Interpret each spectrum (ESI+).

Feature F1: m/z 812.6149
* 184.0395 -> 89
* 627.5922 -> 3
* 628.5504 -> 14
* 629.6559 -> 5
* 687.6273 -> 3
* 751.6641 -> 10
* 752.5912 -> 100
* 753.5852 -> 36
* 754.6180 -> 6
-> Best ion formula, uncertain: C46H87NO8P+. A better scan would help confirm this. RT = 1311 s

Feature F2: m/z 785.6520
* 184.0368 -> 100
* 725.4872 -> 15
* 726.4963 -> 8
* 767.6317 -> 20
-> A weak lead: SM 40:2;O2, C45H89N2O6P, [M+H]+. A better scan would help confirm this. RT = 1313 s.
Assigned peaks: m/z 184.0368 C4H11NO5P+

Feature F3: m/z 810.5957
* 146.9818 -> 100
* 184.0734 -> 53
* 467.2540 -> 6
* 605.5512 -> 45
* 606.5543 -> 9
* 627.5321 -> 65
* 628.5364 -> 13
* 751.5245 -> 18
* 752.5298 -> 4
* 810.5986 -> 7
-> The ion is C44H86NNaO8P+. A better scan would help confirm this. RT = 1315 s.
Assigned peaks: m/z 810.5986 C44H86NNaO8P+ precursor; m/z 751.5245 C41H77NaO8P+ (C3H9N lost); m/z 605.5512 C39H73O4+; m/z 467.2540 C23H41NaO6P+; m/z 146.9818 C2H5NaO4P+

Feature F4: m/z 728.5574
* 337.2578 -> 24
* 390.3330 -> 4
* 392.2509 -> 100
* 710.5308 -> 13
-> A weak lead: PE 36:1, C41H80NO8P, [M+H-H2O]+. RT = 1319 s

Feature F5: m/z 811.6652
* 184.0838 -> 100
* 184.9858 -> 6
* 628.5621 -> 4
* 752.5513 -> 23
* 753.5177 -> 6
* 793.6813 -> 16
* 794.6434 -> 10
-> Best ion formula, uncertain: C47H92N2O6P+. A better scan would help confirm this. RT = 1323 s.
Assigned peaks: m/z 794.6434 C47H89NO6P+ (NH3 lost); m/z 184.0838 C8H12N2O3+•

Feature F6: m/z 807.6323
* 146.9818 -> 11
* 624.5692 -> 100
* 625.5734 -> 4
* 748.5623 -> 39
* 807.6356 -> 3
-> A weak lead: SM 40:2;O2, C45H89N2O6P, [M+Na]+. RT = 1333 s.
Assigned peaks: m/z 807.6356 C45H89N2NaO6P+ precursor; m/z 748.5623 C42H80NNaO6P+ (C3H9N lost); m/z 146.9818 C2H5NaO4P+

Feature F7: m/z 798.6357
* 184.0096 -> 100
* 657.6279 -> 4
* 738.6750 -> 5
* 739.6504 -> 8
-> The ion is C46H89NO7P+. A better scan would help confirm this. Some main peaks are unassigned, so the spectrum may be mixed. RT = 1340 s

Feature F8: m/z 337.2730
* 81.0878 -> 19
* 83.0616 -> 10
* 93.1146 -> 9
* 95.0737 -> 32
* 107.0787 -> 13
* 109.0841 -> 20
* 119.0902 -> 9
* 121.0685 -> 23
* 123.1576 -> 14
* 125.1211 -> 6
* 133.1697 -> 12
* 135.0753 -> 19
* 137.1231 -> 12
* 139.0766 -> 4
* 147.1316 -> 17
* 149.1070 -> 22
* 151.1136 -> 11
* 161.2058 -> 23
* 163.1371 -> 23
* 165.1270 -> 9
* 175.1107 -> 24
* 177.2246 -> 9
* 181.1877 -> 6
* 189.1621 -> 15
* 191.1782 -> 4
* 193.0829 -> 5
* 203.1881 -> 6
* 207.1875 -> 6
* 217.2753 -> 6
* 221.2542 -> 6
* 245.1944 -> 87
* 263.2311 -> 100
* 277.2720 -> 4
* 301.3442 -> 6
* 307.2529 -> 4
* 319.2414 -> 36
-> Best ion formula, uncertain: C21H37O3+. Some main peaks are unassigned, so the spectrum may be mixed. RT = 1345 s

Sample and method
MS platform: LTQ Velos ETD
Run type: pooled QC
Method: LC-MS/MS lipidomics, positive mode
Project: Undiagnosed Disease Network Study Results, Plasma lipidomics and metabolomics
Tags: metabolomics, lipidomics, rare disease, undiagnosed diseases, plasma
